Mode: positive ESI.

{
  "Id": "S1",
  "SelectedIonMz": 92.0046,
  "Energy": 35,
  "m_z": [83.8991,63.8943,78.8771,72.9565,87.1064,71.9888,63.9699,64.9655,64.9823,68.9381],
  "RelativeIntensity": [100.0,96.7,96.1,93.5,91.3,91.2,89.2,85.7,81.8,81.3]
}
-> Reads as inorganic or metal-containing ion. (p = 0.65). Retention time: 6 s.

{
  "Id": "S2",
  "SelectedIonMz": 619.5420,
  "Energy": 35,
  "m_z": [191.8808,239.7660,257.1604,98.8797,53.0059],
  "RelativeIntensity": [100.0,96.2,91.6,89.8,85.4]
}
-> Reads as inorganic or metal-containing ion. (p = 0.65). Retention time: 30 s.

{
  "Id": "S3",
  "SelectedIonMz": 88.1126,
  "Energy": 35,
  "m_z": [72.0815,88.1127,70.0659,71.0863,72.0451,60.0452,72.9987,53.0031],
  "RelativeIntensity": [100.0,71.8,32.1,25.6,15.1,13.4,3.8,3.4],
  "annotation": ["C4H10N+ loss of CH4","C5H14N+ precursor","","C5H11+ loss of NH3","","","",""]
}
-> Likely formula C5H13N ([M+H]+, ion C5H14N+). (p = 0.84) The spectrum may be mixed. Retention time: 90 s.
Ranked candidates for C5H13N [M+H]+: 20% Isoamylamine, CC(C)CCN; 5% 2-Amino-3-methylbutane, CC(C)C(C)N; 75% none of these

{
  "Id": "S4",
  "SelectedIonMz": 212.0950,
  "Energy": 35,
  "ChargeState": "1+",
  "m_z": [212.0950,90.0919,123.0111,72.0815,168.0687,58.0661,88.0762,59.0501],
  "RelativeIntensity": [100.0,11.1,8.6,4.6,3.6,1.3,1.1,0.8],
  "annotation": ["C7H18NO4S+ precursor","C4H12NO+","C3H7O3S+ loss of C4H11NO","C4H10N+","C5H14NO3S+ loss of C2H4O","C3H8N+","C4H10NO+","C3H7O+"]
}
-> The ion is C7H18NO4S+. (p = 1.00). Retention time: 95 s.
Ranked candidates for C7H17NO4S [M+H]+: 30% C[N+](C)(CCO)CCCS(=O)(=O)[O-]; 70% none of these

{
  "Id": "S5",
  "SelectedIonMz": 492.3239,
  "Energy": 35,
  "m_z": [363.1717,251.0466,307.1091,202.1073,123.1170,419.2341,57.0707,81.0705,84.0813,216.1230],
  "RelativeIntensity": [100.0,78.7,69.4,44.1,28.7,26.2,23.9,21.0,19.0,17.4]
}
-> Best ion formula, uncertain: C28H47NO4P+. The spectrum may be mixed. Retention time: 105 s.

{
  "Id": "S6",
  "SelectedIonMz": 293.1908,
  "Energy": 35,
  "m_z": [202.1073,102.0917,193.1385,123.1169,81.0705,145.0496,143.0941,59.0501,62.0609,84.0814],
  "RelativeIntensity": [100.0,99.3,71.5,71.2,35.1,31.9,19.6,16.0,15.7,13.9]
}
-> By mass alone: 123.1169 C9H15+, 102.0917 C5H12NO+, 84.0814 C5H10N+, 81.0705 C6H9+. Retention time: 105 s.

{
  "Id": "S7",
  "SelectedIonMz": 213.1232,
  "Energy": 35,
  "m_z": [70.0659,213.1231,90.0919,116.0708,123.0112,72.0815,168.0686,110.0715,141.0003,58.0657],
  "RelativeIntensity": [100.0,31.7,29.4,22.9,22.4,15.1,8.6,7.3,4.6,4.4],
  "annotation": ["C4H8N+","C10H17N2O3+ precursor","C4H12NO+","C5H10NO2+ loss of C5H7NO","","C4H10N+","","","","C3H8N+"]
}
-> [M+H]+ of C10H16N2O3; a weak lead is Pro-Pro, O=C(O)C1CCCN1C(=O)C1CCCN1 or something close to it. (p = 0.54). Retention time: 138 s.
Ranked candidates for C10H16N2O3 [M+H]+: 54% Pro-Pro, O=C(O)C1CCCN1C(=O)C1CCCN1; 46% none of these

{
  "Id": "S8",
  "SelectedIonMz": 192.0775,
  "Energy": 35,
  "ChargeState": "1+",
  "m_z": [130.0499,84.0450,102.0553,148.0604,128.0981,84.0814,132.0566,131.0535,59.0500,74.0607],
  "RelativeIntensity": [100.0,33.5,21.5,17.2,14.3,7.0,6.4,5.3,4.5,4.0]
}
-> Tentatively N-acetyl-dl-glutamic acid, CC(=O)NC(CCC(=O)O)C(=O)O (C7H11NO5, [M+H]+). The selected precursor is its M+2 isotope peak. (p = 0.55). Retention time: 144 s.

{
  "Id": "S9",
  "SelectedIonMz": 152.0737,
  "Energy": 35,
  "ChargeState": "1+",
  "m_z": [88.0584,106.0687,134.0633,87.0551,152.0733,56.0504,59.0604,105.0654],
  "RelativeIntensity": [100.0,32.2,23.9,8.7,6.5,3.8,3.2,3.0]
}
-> Losses from the precursor: H2O to 134.0633, CH2O2 to 106.0687, CH2O2 + H2O to 88.0584. Retention time: 163 s.

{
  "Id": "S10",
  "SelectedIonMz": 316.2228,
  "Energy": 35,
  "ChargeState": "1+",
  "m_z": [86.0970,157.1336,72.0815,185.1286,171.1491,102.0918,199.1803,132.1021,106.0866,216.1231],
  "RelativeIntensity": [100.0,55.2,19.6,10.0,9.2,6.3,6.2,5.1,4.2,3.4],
  "annotation": ["C5H12N+","C8H17N2O+","C4H10N+","C9H17N2O2+","C9H19N2O+","C5H12NO+","C11H23N2O+","C6H14NO2+","C4H12NO2+",""]
}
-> [M+H]+ of C15H29N3O4; a weak lead is Ala-Leu-Ile, CCC(C)C(NC(=O)C(CC(C)C)NC(=O)C(C)N)C(=O)O or something close to it. (p = 0.51). Retention time: 236 s.

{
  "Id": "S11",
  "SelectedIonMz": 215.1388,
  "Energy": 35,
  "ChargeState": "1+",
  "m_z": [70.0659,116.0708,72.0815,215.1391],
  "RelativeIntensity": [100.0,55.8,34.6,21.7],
  "annotation": ["C4H8N+","C5H10NO2+ loss of C5H9NO","C4H10N+","C10H19N2O3+ precursor"]
}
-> Likely formula C10H18N2O3 ([M+H]+, ion C10H19N2O3+). (p = 0.99). Retention time: 245 s.
Ranked candidates for C10H18N2O3 [M+H]+: 11% H-Pro-Val-OH, CC(C)C(NC(=O)C1CCCN1)C(=O)O; 89% none of these

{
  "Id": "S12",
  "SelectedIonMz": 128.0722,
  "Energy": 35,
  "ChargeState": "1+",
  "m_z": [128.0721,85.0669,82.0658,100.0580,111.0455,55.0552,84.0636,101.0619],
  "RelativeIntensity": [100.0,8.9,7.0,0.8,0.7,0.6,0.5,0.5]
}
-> Losses from the precursor: HNCO to 85.0669. By mass alone: 82.0658 C5H8N+. Retention time: 246 s.

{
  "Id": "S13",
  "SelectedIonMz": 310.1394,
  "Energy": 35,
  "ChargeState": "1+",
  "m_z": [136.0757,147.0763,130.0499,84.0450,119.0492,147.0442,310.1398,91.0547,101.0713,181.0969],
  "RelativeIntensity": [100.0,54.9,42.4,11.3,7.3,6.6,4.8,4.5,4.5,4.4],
  "annotation": ["C8H10NO+","C5H11N2O3+","C5H8NO3+","C4H6NO+","C8H7O+","C9H7O2+","C14H20N3O5+ precursor","C7H7+","C4H9N2O+","C9H13N2O2+"]
}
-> Likely tyrosylglutamine, NC(=O)CCC(NC(=O)C(N)Cc1ccc(O)cc1)C(=O)O or a close isomer (C14H19N3O5, [M+H]+). (p = 0.77). Retention time: 268 s.
Ranked candidates for C14H19N3O5 [M+H]+: 77% tyrosylglutamine, NC(=O)CCC(NC(=O)C(N)Cc1ccc(O)cc1)C(=O)O; 23% none of these

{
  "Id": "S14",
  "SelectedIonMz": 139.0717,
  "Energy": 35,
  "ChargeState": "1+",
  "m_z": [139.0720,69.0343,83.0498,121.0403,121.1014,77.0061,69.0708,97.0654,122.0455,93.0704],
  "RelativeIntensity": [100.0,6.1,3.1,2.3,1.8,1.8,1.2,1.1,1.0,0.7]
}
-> No confident match or formula. Retention time: 271 s.

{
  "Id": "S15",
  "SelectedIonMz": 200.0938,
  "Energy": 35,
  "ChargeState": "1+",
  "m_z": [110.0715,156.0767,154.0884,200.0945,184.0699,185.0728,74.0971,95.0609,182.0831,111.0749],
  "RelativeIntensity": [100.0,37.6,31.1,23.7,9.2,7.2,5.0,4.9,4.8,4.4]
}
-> Losses from the precursor: CH2O2 to 154.0884. By mass alone: 110.0715 C5H8N3+. Often a marker: 110.0715 (histidine immonium); isomers are possible. Retention time: 283 s.

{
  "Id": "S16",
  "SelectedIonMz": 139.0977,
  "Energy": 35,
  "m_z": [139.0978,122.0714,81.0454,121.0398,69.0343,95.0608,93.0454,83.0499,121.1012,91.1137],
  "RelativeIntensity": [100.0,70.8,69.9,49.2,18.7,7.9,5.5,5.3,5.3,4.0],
  "annotation": ["C6H11N4+ precursor","C6H8N3+ loss of NH3","C4H5N2+ loss of C2H6N2","","","C5H7N2+ loss of CH4N2","C5H5N2+ loss of CH6N2","","",""]
}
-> Best ion formula, uncertain: C6H11N4+. This spectrum alone may not be enough to confirm it. (p = 0.84). Retention time: 311 s.

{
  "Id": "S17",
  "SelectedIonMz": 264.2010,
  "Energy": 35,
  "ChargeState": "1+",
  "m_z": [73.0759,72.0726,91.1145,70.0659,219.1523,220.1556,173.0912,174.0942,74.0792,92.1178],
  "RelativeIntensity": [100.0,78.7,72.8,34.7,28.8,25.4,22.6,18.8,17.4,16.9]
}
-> By mass alone: 73.0759 C3H9N2+. Retention time: 329 s.

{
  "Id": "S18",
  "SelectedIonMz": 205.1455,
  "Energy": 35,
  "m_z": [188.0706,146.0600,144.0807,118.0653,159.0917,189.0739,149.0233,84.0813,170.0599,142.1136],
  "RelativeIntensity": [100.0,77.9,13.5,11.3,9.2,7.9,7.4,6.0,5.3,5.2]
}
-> By mass alone: 118.0653 C8H8N+, 84.0813 C5H10N+. The spectrum may be mixed. Retention time: 351 s.

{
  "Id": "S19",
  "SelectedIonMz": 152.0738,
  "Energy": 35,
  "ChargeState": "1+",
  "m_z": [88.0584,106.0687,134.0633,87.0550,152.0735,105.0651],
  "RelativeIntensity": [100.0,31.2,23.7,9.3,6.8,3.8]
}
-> Losses from the precursor: H2O to 134.0633, CH2O2 to 106.0687, CH2O2 + H2O to 88.0584. Retention time: 359 s.

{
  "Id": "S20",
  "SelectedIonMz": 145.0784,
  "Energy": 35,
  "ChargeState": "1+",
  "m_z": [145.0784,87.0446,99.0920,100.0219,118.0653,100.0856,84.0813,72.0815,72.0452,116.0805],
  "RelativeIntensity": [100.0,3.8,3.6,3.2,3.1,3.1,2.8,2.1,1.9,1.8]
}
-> Losses from the precursor: C2H7N to 100.0219. By mass alone: 99.0920 C5H11N2+, 84.0813 C5H10N+, 72.0815 C4H10N+. Often a marker: 84.0813 (lysine or pipecolate immonium); isomers are possible. Retention time: 370 s.

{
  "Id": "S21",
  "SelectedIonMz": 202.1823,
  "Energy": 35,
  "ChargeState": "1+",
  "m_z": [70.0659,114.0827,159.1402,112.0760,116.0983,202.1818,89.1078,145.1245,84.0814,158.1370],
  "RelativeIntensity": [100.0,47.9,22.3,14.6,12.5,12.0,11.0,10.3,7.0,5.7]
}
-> The ion is C10H22N3O+. The selected precursor is its M+2 isotope peak. (p = 0.97). Retention time: 380 s.

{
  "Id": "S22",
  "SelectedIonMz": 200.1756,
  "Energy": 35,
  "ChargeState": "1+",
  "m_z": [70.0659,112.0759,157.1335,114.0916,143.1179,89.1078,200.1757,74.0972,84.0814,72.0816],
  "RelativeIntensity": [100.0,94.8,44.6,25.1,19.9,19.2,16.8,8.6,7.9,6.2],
  "annotation": ["C4H8N+","C6H10NO+ loss of C4H12N2","C8H17N2O+ loss of C2H5N","C6H12NO+ loss of C4H10N2","C7H15N2O+ loss of C3H7N","C4H13N2+","C10H22N3O+ precursor","C4H12N+","C5H10N+","C4H10N+"]
}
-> Likely formula C10H21N3O ([M+H]+, ion C10H22N3O+). (p = 0.72). Retention time: 381 s.

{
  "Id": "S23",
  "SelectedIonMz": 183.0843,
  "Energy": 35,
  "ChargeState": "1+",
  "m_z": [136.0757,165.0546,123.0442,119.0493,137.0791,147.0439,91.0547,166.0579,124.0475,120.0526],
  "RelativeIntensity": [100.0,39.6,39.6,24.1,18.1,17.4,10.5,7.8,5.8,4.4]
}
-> Likely Tyrosine, NC(Cc1ccc(O)cc1)C(=O)O (C9H11NO3, [M+H]+). Likely class: Carboxylic acids and derivatives. The selected precursor is its M+1 isotope peak. (p = 0.86). Retention time: 436 s.

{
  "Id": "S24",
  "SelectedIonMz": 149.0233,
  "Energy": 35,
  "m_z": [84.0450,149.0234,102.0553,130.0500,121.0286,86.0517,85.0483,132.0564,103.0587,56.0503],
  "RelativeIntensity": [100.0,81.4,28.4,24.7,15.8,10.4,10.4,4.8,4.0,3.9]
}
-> Best ion formula, uncertain: C8H5O3+. May be an in-source fragment. Much of the strong signal is not assigned to this ion. Retention time: 463 s.

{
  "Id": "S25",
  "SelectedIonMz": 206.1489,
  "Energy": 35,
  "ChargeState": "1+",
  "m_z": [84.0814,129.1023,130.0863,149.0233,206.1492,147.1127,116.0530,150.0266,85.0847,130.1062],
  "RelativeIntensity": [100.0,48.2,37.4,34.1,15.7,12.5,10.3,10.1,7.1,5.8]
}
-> By mass alone: 130.0863 C6H12NO2+, 129.1023 C6H13N2O+, 84.0814 C5H10N+. Often a marker: 84.0814 (lysine or pipecolate immonium); isomers are possible. Retention time: 468 s.

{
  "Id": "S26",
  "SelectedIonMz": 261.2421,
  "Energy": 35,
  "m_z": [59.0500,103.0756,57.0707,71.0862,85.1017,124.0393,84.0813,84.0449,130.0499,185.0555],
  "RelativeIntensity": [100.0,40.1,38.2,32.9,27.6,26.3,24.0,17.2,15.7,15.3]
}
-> By mass alone: 103.0756 C5H11O2+, 85.1017 C6H13+, 71.0862 C5H11+. Retention time: 476 s.

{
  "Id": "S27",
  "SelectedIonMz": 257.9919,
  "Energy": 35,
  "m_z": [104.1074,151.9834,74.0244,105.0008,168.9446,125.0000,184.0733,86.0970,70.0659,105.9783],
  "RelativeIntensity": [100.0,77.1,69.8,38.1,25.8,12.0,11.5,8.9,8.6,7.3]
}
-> Not annotated. Retention time: 490 s.

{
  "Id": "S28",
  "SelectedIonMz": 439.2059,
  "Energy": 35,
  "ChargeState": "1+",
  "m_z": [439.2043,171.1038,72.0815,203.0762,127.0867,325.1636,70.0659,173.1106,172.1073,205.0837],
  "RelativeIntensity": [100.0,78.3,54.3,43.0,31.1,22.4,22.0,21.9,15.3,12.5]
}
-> By mass alone: 127.0867 C6H11N2O+. Retention time: 535 s.

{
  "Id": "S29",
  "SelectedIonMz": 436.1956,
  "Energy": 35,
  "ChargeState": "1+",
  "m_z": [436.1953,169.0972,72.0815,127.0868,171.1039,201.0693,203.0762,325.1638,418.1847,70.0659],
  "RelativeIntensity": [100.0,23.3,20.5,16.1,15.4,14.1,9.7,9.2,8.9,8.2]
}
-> Best ion formula, uncertain: C17H32N5O4S2+. The selected precursor is its M+2 isotope peak. (p = 0.64). Retention time: 543 s.

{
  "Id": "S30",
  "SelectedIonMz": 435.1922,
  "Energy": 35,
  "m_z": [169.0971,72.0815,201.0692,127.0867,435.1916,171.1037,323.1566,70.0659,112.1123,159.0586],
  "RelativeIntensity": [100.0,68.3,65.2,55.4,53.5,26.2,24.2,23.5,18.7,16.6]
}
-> Likely formula C17H31N5O4S2 ([M+H]+, ion C17H32N5O4S2+). The selected precursor is its M+1 isotope peak. (p = 0.81). Retention time: 544 s.

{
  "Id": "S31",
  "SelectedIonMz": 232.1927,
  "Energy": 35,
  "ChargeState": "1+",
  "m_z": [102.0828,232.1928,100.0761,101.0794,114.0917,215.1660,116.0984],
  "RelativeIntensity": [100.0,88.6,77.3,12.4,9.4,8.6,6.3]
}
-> By mass alone: 114.0917 C6H12NO+, 100.0761 C5H10NO+. Retention time: 546 s.

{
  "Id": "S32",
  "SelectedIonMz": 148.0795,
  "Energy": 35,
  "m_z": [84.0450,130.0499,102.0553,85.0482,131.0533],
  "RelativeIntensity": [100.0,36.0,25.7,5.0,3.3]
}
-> Likely Glutamine, NC(=O)CCC(N)C(=O)O (C5H10N2O3, [M+H]+). The selected precursor is its M+1 isotope peak. (p = 0.85) The spectrum may be mixed. Retention time: 553 s.

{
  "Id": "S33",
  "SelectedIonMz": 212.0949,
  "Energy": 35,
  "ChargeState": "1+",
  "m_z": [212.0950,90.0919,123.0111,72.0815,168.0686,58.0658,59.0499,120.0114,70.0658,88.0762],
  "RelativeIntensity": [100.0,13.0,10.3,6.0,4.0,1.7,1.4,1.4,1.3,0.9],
  "annotation": ["C7H18NO4S+ precursor","C4H12NO+","C3H7O3S+ loss of C4H11NO","C4H10N+","C5H14NO3S+ loss of C2H4O","C3H8N+","C3H7O+","","C4H8N+","C4H10NO+"]
}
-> The ion is C7H18NO4S+. Likely class: Organic sulfonic acids and derivatives. (p = 1.00). Retention time: 559 s.
Ranked candidates for C7H17NO4S [M+H]+: 30% C[N+](C)(CCO)CCCS(=O)(=O)[O-]; 70% none of these

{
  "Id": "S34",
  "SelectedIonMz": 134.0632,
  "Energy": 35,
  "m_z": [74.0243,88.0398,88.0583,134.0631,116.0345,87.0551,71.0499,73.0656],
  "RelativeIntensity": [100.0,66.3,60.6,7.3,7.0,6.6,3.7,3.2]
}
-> Losses from the precursor: CH2O2 to 88.0583. The spectrum may be mixed. Retention time: 580 s.

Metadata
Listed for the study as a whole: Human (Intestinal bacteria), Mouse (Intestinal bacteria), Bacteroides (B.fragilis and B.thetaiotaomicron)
MS platform: Thermo Q-Exactive HF
Method: HILIC-HRMS
Treatment: 13C-labelled inulin tracer
Material: microbial cells
Time: 24 h
Sample: sample source: Human feces
Title: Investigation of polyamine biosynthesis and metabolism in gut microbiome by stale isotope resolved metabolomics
